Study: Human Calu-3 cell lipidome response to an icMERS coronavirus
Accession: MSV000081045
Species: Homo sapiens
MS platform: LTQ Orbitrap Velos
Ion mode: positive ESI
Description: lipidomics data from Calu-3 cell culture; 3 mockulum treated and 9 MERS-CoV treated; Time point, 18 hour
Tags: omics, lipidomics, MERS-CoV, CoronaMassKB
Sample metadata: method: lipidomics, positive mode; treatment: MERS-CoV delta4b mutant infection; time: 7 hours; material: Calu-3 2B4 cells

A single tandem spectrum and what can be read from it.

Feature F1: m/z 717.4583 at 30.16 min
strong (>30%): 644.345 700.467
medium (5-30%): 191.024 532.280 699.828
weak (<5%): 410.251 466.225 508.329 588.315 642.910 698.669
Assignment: Best ion formula, uncertain: C42H61N4O6+. This scan alone may not settle the call. Some main peaks are unassigned, so the spectrum may be mixed.
